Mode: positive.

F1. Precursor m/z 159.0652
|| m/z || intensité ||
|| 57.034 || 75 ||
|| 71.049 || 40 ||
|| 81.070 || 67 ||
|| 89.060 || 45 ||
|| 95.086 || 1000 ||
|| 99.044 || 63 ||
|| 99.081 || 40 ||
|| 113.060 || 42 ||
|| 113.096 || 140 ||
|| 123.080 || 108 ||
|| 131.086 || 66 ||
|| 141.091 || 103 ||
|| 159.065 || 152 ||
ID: C7H11O4+; most likely C7H10O4 as [M+H]+. No structure assigned. Observed at 11.6 min.

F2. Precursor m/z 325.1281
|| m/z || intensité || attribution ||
|| 145.101 || 235 || C11H13+ ||
|| 157.101 || 236 || C12H13+ ||
|| 159.080 || 280 || C11H11O+ ||
|| 161.096 || 248 || C11H13O+ ||
|| 163.075 || 234 || C10H11O2+ ||
|| 173.096 || 406 || C12H13O+ ||
|| 177.091 || 323 || C11H13O2+ ||
|| 187.075 || 243 || C12H11O2+ ||
|| 187.112 || 349 || C13H15O+ ||
|| 189.091 || 307 || C12H13O2+ ||
|| 191.070 || 292 || C11H11O3+ ||
|| 191.107 || 340 || C12H15O2+ ||
|| 201.091 || 487 || C13H13O2+ ||
|| 203.107 || 302 || C13H15O2+ ||
|| 205.086 || 444 || C12H13O3+ ||
|| 205.122 || 239 || C13H17O2+ ||
|| 215.107 || 414 || C14H15O2+ ||
|| 217.122 || 301 || C14H17O2+ ||
|| 219.102 || 634 || C13H15O3+ ||
|| 229.086 || 309 || C14H13O3+ loss of C2H8O4 ||
|| 233.081 || 419 || C13H13O4+ loss of C3H8O3 ||
|| 233.117 || 482 || C14H17O3+ loss of C2H4O4 ||
|| 243.102 || 372 || C15H15O3+ loss of CH6O4 ||
|| 247.096 || 538 || C14H15O4+ loss of C2H6O3 ||
|| 261.076 || 238 || C14H13O5+ loss of C2H8O2 ||
|| 261.112 || 1000 || C15H17O4+ loss of CH2O2 + H2O ||
|| 265.105 || 313 ||  ||
|| 279.087 || 315 || C14H15O6+ loss of C2H6O ||
|| 279.122 || 832 || C15H19O5+ loss of CH2O2 ||
|| 289.107 || 619 || C16H17O5+ loss of 2 H2O ||
|| 293.116 || 367 ||  ||
|| 307.117 || 848 || C16H19O6+ loss of H2O ||
|| 307.131 || 461 ||  ||
|| 307.155 || 255 ||  ||
|| 308.113 || 257 ||  ||
|| 325.125 || 547 || C16H21O7+ precursor ||
ID: C16H21O7+; most likely C16H20O7 as [M+H]+. No structure assigned. Estimated probability 0.88. Observed at 11.6 min.

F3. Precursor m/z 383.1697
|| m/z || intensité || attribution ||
|| 185.096 || 242 || C13H13O+ ||
|| 189.091 || 260 || C12H13O2+ ||
|| 201.091 || 237 || C13H13O2+ ||
|| 203.107 || 299 || C13H15O2+ ||
|| 213.091 || 248 ||  ||
|| 215.107 || 295 || C14H15O2+ ||
|| 217.086 || 322 || C13H13O3+ ||
|| 217.122 || 220 || C14H17O2+ ||
|| 229.122 || 228 || C15H17O2+ ||
|| 231.102 || 377 || C14H15O3+ ||
|| 235.096 || 246 || C13H15O4+ ||
|| 241.086 || 280 ||  ||
|| 245.081 || 251 ||  ||
|| 245.118 || 362 || C15H17O3+ ||
|| 259.097 || 540 ||  ||
|| 259.133 || 222 || C16H19O3+ ||
|| 263.092 || 231 || C14H15O5+ ||
|| 273.112 || 477 || C16H17O4+ ||
|| 277.107 || 374 || C15H17O5+ ||
|| 287.091 || 512 || C16H15O5+ loss of C3H12O3 ||
|| 287.128 || 254 || C17H19O4+ loss of C2H8O4 ||
|| 291.085 || 218 ||  ||
|| 291.122 || 421 || C16H19O5+ loss of C3H8O3 ||
|| 301.107 || 518 || C17H17O5+ loss of C2H10O3 ||
|| 301.144 || 283 || C18H21O4+ loss of CH6O4 ||
|| 305.101 || 548 ||  ||
|| 319.117 || 754 || C17H19O6+ loss of C2H8O2 ||
|| 319.153 || 279 ||  ||
|| 323.110 || 329 ||  ||
|| 333.095 || 360 ||  ||
|| 337.091 || 230 ||  ||
|| 337.127 || 613 ||  ||
|| 347.112 || 655 ||  ||
|| 347.148 || 457 ||  ||
|| 365.121 || 1000 ||  ||
|| 365.157 || 336 ||  ||
ID: C19H27O8+; most likely C19H26O8 as [M+H]+. No structure assigned. Estimated probability 0.91. Observed at 11.8 min.

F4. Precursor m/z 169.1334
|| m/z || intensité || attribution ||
|| 67.054 || 76 || C5H7+ ||
|| 79.054 || 158 || C6H7+ loss of C3H10N2O ||
|| 81.070 || 373 || C6H9+ loss of C3H8N2O ||
|| 91.054 || 50 || C7H7+ loss of C2H10N2O ||
|| 93.070 || 271 || C7H9+ loss of C2H8N2O ||
|| 95.049 || 154 || C6H7O+ loss of C3H10N2 ||
|| 95.086 || 184 || C7H11+ loss of C2H6N2O ||
|| 105.070 || 72 || C8H9+ loss of CH8N2O ||
|| 107.086 || 603 || C8H11+ loss of CH6N2O ||
|| 109.028 || 61 ||  ||
|| 109.065 || 1000 || C7H9O+ loss of C2H8N2 ||
|| 109.101 || 232 || C8H13+ loss of CH4N2O ||
|| 111.044 || 49 ||  ||
|| 123.080 || 243 || C8H11O+ loss of CH6N2 ||
|| 123.117 || 302 ||  ||
|| 124.112 || 804 || C8H14N+ loss of CH3NO ||
|| 127.075 || 58 ||  ||
|| 133.065 || 45 ||  ||
|| 133.101 || 145 ||  ||
|| 137.060 || 574 ||  ||
|| 151.039 || 63 ||  ||
|| 151.075 || 188 ||  ||
|| 151.112 || 313 ||  ||
|| 152.107 || 85 || C9H14NO+ loss of NH3 ||
|| 169.133 || 107 || C9H17N2O+ precursor ||
ID: C9H17N2O+; most likely C9H16N2O as [M+H]+. No structure assigned. Estimated probability 0.75. Observed at 11.7 min.

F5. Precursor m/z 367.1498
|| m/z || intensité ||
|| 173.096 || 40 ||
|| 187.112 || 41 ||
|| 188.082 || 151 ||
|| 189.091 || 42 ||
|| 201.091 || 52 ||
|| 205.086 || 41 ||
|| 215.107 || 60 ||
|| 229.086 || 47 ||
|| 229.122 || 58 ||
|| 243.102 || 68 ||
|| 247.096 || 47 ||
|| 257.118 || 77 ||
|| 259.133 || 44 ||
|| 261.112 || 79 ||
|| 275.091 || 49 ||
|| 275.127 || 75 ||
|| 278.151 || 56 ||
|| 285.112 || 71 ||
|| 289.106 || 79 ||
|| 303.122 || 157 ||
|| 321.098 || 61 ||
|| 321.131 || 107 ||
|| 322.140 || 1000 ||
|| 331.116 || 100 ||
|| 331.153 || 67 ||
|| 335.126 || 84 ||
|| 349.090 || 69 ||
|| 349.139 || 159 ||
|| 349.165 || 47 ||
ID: Reads as calcium adduct ion (CaC11H30NO8Na+). Estimated probability 0.57. Observed at 11.6 min.

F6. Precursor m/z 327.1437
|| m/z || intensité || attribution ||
|| 98.984 || 1000 ||  ||
|| 135.081 || 162 || C9H11O+ ||
|| 147.081 || 152 || C10H11O+ ||
|| 159.081 || 167 || C11H11O+ ||
|| 174.992 || 382 ||  ||
|| 175.076 || 240 || C11H11O2+ ||
|| 177.091 || 241 || C11H13O2+ ||
|| 179.071 || 151 || C10H11O3+ ||
|| 189.091 || 265 || C12H13O2+ ||
|| 191.107 || 211 || C12H15O2+ ||
|| 193.086 || 205 || C11H13O3+ ||
|| 203.070 || 298 ||  ||
|| 203.107 || 227 || C13H15O2+ ||
|| 205.086 || 153 || C12H13O3+ ||
|| 207.066 || 172 || C11H11O4+ ||
|| 207.102 || 200 || C12H15O3+ ||
|| 217.086 || 295 || C13H13O3+ ||
|| 217.122 || 237 || C14H17O2+ ||
|| 221.081 || 220 || C12H13O4+ ||
|| 231.102 || 267 || C14H15O3+ loss of C2H8O4 ||
|| 235.097 || 339 || C13H15O4+ loss of C3H8O3 ||
|| 245.082 || 161 || C14H13O4+ loss of C2H10O3 ||
|| 245.118 || 253 || C15H17O3+ loss of CH6O4 ||
|| 249.076 || 250 || C13H13O5+ loss of C3H10O2 ||
|| 249.112 || 252 || C14H17O4+ loss of C2H6O3 ||
|| 263.091 || 372 || C14H15O5+ loss of C2H8O2 ||
|| 263.128 || 394 || C15H19O4+ loss of CH2O2 + H2O ||
|| 267.086 || 208 || C13H15O6+ loss of C3H8O ||
|| 273.112 || 165 || C16H17O4+ loss of 3 H2O ||
|| 281.102 || 437 || C14H17O6+ loss of C2H6O ||
|| 281.138 || 168 || C15H21O5+ loss of CH2O2 ||
|| 291.087 || 249 ||  ||
|| 291.122 || 342 || C16H19O5+ loss of 2 H2O ||
|| 295.080 || 200 ||  ||
|| 309.097 || 446 ||  ||
|| 309.132 || 446 ||  ||
ID: C16H23O7+; most likely C16H22O7 as [M+H]+. No structure assigned. Estimated probability 0.72. Observed at 11.6 min.

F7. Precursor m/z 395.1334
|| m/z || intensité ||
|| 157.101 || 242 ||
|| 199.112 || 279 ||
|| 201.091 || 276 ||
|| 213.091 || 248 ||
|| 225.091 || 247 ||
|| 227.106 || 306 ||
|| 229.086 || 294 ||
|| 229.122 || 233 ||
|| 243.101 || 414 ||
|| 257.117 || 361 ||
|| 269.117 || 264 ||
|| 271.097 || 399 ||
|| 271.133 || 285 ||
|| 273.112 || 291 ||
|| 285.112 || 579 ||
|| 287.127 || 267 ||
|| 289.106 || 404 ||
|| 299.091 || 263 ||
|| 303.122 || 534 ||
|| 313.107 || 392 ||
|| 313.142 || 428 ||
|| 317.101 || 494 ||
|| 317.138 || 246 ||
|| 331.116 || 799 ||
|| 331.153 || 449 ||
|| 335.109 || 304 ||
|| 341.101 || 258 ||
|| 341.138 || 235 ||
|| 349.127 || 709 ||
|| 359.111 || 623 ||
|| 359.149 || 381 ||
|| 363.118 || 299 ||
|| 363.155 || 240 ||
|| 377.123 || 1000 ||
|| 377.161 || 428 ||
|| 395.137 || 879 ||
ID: Mass differences fit H2O to 377.123, 3 H2O to 341.101, CH2O2 + H2O to 331.116. Fragments with one fitting formula: 157.101 C12H13+. Observed at 11.7 min.

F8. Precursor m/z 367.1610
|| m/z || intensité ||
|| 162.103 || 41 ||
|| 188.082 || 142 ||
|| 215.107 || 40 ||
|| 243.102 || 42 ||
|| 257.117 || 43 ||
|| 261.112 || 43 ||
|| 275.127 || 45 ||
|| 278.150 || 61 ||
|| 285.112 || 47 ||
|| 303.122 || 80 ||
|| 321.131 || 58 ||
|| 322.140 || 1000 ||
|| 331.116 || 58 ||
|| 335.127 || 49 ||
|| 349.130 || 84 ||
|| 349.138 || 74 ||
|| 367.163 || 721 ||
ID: Mass differences fit CH3NO to 322.140. Ranked ion formulas (unconfirmed): C16H23N4O6+ (score 0.23, explains 70%). Observed at 11.6 min.

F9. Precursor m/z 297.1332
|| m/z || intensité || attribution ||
|| 111.044 || 461 || C6H7O2+ ||
|| 119.085 || 221 || C9H11+ ||
|| 133.101 || 222 || C10H13+ ||
|| 145.101 || 228 || C11H13+ ||
|| 147.080 || 248 || C10H11O+ ||
|| 149.096 || 243 || C10H13O+ ||
|| 151.075 || 231 || C9H11O2+ ||
|| 159.081 || 211 || C11H11O+ ||
|| 161.096 || 268 || C11H13O+ ||
|| 163.075 || 319 || C10H11O2+ ||
|| 163.112 || 288 || C11H15O+ ||
|| 173.096 || 390 || C12H13O+ ||
|| 175.075 || 275 || C11H11O2+ ||
|| 177.091 || 418 || C11H13O2+ ||
|| 181.086 || 235 || C10H13O3+ ||
|| 187.112 || 356 || C13H15O+ ||
|| 189.091 || 223 || C12H13O2+ ||
|| 191.070 || 422 || C11H11O3+ ||
|| 191.107 || 590 || C12H15O2+ ||
|| 205.086 || 397 || C12H13O3+ loss of C3H8O3 ||
|| 205.123 || 499 || C13H17O2+ loss of C2H4O4 ||
|| 209.117 || 338 || C12H17O3+ loss of C3H4O3 ||
|| 215.107 || 297 || C14H15O2+ loss of CH6O4 ||
|| 219.066 || 410 || C12H11O4+ loss of C3H10O2 ||
|| 219.102 || 605 || C13H15O3+ loss of C2H6O3 ||
|| 223.097 || 244 || C12H15O4+ loss of C3H6O2 ||
|| 233.081 || 344 || C13H13O4+ loss of C2H8O2 ||
|| 233.117 || 878 || C14H17O3+ loss of CH2O2 + H2O ||
|| 237.076 || 346 || C12H13O5+ loss of C3H8O ||
|| 237.112 || 318 || C13H17O4+ loss of C2H4O2 ||
|| 251.092 || 519 || C13H15O5+ loss of C2H6O ||
|| 251.128 || 667 || C14H19O4+ loss of CH2O2 ||
|| 261.112 || 619 || C15H17O4+ loss of 2 H2O ||
|| 279.086 || 362 ||  ||
|| 279.122 || 1000 ||  ||
|| 297.133 || 631 || C15H21O6+ precursor ||
ID: C15H21O6+; most likely C15H20O6 as [M+H]+. No structure assigned. Estimated probability 0.92. Observed at 11.7 min.

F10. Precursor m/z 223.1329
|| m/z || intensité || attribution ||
|| 81.070 || 31 || C6H9+ ||
|| 95.049 || 35 || C6H7O+ ||
|| 97.065 || 114 || C6H9O+ ||
|| 107.086 || 48 || C8H11+ ||
|| 109.065 || 303 || C7H9O+ ||
|| 115.075 || 30 || C6H11O2+ ||
|| 119.086 || 49 || C9H11+ ||
|| 121.065 || 37 || C8H9O+ ||
|| 121.101 || 72 || C9H13+ ||
|| 123.080 || 28 || C8H11O+ ||
|| 131.086 || 28 || C10H11+ loss of C3H8O3 ||
|| 133.101 || 45 || C10H13+ loss of C3H6O3 ||
|| 135.081 || 57 || C9H11O+ loss of C4H8O2 ||
|| 135.117 || 169 || C10H15+ loss of C3H4O3 ||
|| 137.096 || 30 || C9H13O+ loss of C4H6O2 ||
|| 145.101 || 70 || C11H13+ loss of C2H6O3 ||
|| 149.023 || 704 ||  ||
|| 149.096 || 55 || C10H13O+ loss of C3H6O2 ||
|| 159.080 || 29 || C11H11O+ loss of C2H8O2 ||
|| 159.117 || 114 || C12H15+ loss of CH2O2 + H2O ||
|| 161.096 || 32 || C11H13O+ loss of C2H6O2 ||
|| 163.075 || 79 || C10H11O2+ loss of C3H8O ||
|| 163.112 || 220 || C11H15O+ loss of C2H4O2 ||
|| 177.055 || 280 ||  ||
|| 177.091 || 75 || C11H13O2+ loss of C2H6O ||
|| 177.128 || 210 || C12H17O+ loss of CH2O2 ||
|| 187.112 || 93 || C13H15O+ loss of 2 H2O ||
|| 191.082 || 33 ||  ||
|| 205.050 || 50 ||  ||
|| 205.086 || 59 ||  ||
|| 205.122 || 341 || C13H17O2+ loss of H2O ||
|| 223.133 || 1000 || C13H19O3+ precursor ||
ID: C13H19O3+; most likely C13H18O3 as [M+H]+. No structure assigned. Estimated probability 0.78. Observed at 11.6 min.

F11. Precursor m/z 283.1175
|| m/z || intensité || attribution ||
|| 107.086 || 217 || C8H11+ ||
|| 113.023 || 536 || C5H5O3+ ||
|| 119.086 || 213 || C9H11+ ||
|| 121.065 || 334 || C8H9O+ ||
|| 133.101 || 310 || C10H13+ ||
|| 135.080 || 286 || C9H11O+ ||
|| 149.060 || 245 || C9H9O2+ ||
|| 149.096 || 594 || C10H13O+ ||
|| 151.075 || 225 || C9H11O2+ ||
|| 154.050 || 584 ||  ||
|| 159.080 || 350 || C11H11O+ ||
|| 161.096 || 325 || C11H13O+ ||
|| 163.075 || 475 || C10H11O2+ ||
|| 163.112 || 211 || C11H15O+ ||
|| 173.096 || 393 || C12H13O+ ||
|| 175.112 || 243 || C12H15O+ ||
|| 177.055 || 211 || C10H9O3+ ||
|| 177.091 || 598 || C11H13O2+ ||
|| 187.075 || 239 || C12H11O2+ loss of C2H8O4 ||
|| 191.071 || 354 || C11H11O3+ loss of C3H8O3 ||
|| 191.107 || 528 || C12H15O2+ loss of C2H4O4 ||
|| 195.102 || 238 || C11H15O3+ loss of C3H4O3 ||
|| 201.091 || 209 || C13H13O2+ loss of CH6O4 ||
|| 205.086 || 739 || C12H13O3+ loss of C2H6O3 ||
|| 209.081 || 251 || C11H13O4+ loss of C3H6O2 ||
|| 219.102 || 805 || C13H15O3+ loss of CH2O2 + H2O ||
|| 223.096 || 451 || C12H15O4+ loss of C2H4O2 ||
|| 233.081 || 305 || C13H13O4+ loss of CH6O2 ||
|| 237.113 || 767 || C13H17O4+ loss of CH2O2 ||
|| 247.097 || 455 || C14H15O4+ loss of 2 H2O ||
|| 247.133 || 216 ||  ||
|| 251.090 || 259 ||  ||
|| 251.102 || 225 ||  ||
|| 265.107 || 1000 || C14H17O5+ loss of H2O ||
|| 265.142 || 328 ||  ||
|| 283.117 || 652 || C14H19O6+ precursor ||
ID: Tentatively CC1CCC2C(=O)C(=O)OC3OC4(C)CCC1C32OO4 or a related isomer (C14H18O6, [M+H]+). Estimated probability 0.51. Observed at 11.7 min.
Possible structures for C14H18O6 [M+H]+ (probability): CC1CCC2C(=O)C(=O)OC3OC4(C)CCC1C32OO4, p=0.21; something else, p=0.79

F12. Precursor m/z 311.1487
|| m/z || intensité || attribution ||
|| 133.101 || 293 || C10H13+ ||
|| 135.080 || 334 || C9H11O+ ||
|| 159.081 || 405 || C11H11O+ ||
|| 159.117 || 339 || C12H15+ ||
|| 161.096 || 408 || C11H13O+ ||
|| 163.075 || 461 || C10H11O2+ ||
|| 173.096 || 304 || C12H13O+ ||
|| 175.112 || 325 || C12H15O+ ||
|| 177.091 || 540 || C11H13O2+ ||
|| 187.075 || 408 ||  ||
|| 187.112 || 417 || C13H15O+ ||
|| 189.091 || 429 || C12H13O2+ ||
|| 191.070 || 416 || C11H11O3+ ||
|| 191.107 || 499 || C12H15O2+ ||
|| 195.101 || 297 || C11H15O3+ ||
|| 201.091 || 413 || C13H13O2+ ||
|| 203.107 || 356 || C13H15O2+ ||
|| 205.086 || 653 || C12H13O3+ ||
|| 205.122 || 388 || C13H17O2+ ||
|| 215.070 || 309 || C13H11O3+ loss of C3H12O3 ||
|| 219.102 || 716 || C13H15O3+ loss of C3H8O3 ||
|| 223.097 || 284 || C12H15O4+ loss of C4H8O2 ||
|| 229.122 || 378 || C15H17O2+ loss of CH6O4 ||
|| 233.081 || 721 || C13H13O4+ loss of C3H10O2 ||
|| 233.117 || 408 || C14H17O3+ loss of C2H6O3 ||
|| 237.112 || 300 || C13H17O4+ loss of C3H6O2 ||
|| 247.097 || 928 || C14H15O4+ loss of C2H8O2 ||
|| 247.133 || 564 || C15H19O3+ loss of CH2O2 + H2O ||
|| 251.091 || 628 || C13H15O5+ loss of C3H8O ||
|| 265.107 || 938 || C14H17O5+ loss of C2H6O ||
|| 275.090 || 397 ||  ||
|| 275.127 || 626 || C16H19O4+ loss of 2 H2O ||
|| 293.100 || 1000 ||  ||
|| 293.136 || 773 ||  ||
|| 294.134 || 383 ||  ||
|| 311.148 || 494 || C16H23O6+ precursor ||
ID: C16H23O6+; most likely C16H22O6 as [M+H]+. No structure assigned. Estimated probability 0.93. Observed at 11.7 min.

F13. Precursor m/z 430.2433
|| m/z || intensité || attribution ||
|| 81.070 || 44 || C6H9+ ||
|| 86.096 || 41 || C5H12N+ ||
|| 115.039 || 68 || C5H7O3+ ||
|| 123.117 || 195 || C9H15+ ||
|| 159.065 || 179 || C7H11O4+ ||
|| 176.092 || 50 || C7H14NO4+ ||
|| 216.123 || 1000 || C10H18NO4+ ||
|| 349.128 || 44 ||  ||
|| 377.123 || 51 ||  ||
|| 395.134 || 92 ||  ||
|| 413.143 || 45 ||  ||
|| 430.244 || 378 || C21H36NO8+ precursor ||
ID: Tentatively COC(=O)CCC(=O)OCCN1C(C)(C)CC(OC(=O)CCC(=O)OC)CC1(C)C or a related isomer (C21H35NO8, [M+H]+). Class: Carboxylic acids and derivatives. Estimated probability 0.52. Observed at 11.7 min.
Possible structures for C21H35NO8 [M+H]+ (probability): COC(=O)CCC(=O)OCCN1C(C)(C)CC(OC(=O)CCC(=O)OC)CC1(C)C, p=0.27; CC1(C)CC(OC(=O)CCCC(=O)O)CC(C)(C)N1CCOC(=O)CCCC(=O)O (in silico), p=0.03; something else, p=0.70

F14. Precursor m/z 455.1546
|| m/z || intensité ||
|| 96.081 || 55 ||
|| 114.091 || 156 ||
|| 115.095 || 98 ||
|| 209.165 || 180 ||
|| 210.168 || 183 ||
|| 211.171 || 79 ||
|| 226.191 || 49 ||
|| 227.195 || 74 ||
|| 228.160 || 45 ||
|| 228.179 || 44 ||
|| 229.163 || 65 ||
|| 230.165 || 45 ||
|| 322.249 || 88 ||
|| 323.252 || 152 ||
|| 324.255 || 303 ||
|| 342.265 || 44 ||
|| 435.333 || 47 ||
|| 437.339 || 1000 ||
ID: Ion formula C21H27O11+; adduct and structure open. A better scan would help confirm this. Observed at 11.8 min.

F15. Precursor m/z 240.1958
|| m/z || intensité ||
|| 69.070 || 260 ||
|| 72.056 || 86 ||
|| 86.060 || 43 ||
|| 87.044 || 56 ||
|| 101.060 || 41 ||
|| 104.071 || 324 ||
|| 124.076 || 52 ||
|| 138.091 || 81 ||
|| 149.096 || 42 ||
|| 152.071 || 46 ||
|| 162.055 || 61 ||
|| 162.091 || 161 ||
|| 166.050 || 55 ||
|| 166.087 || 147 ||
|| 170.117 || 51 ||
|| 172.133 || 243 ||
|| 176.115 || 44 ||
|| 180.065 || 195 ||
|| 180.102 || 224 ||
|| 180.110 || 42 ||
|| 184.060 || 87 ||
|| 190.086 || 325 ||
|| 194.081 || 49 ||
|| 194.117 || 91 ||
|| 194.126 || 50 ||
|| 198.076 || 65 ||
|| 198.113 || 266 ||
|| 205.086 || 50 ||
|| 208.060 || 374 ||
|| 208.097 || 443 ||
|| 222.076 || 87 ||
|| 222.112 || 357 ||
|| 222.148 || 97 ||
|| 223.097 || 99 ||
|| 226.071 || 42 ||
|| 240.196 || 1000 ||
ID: Ion formula C14H26NO2+; adduct and structure open. Another ion of the same compound would help confirm this. Observed at 11.7 min.

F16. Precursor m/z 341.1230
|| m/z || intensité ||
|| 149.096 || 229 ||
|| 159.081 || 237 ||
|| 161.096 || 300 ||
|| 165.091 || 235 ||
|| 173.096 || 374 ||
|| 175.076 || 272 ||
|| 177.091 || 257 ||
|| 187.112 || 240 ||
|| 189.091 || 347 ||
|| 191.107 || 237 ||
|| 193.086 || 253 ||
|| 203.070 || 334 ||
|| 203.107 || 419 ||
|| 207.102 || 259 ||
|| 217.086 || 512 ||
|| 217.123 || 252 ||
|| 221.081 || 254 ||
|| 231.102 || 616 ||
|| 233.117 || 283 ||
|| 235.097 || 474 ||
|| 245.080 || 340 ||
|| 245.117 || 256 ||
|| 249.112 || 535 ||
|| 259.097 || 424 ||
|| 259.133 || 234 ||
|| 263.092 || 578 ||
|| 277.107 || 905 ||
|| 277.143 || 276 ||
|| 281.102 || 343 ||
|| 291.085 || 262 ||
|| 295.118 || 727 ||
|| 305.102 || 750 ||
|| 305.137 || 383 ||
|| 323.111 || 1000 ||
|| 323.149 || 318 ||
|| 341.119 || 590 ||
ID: Mass differences fit H2O to 323.111, 2 H2O to 305.102, CH2O2 to 295.118, CH2O2 + H2O to 277.107. Fragments with one fitting formula: 165.091 C10H13O2+, 149.096 C10H13O+. Observed at 11.6 min.

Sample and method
Listed for the study as a whole: Synechococcus, environmental samples
Acquired on: Q Exactive HF
Preparation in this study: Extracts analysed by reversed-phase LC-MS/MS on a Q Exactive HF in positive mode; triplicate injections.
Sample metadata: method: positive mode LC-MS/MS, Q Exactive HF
Study: DOM Interlab-LCMS 2021 - Lab24
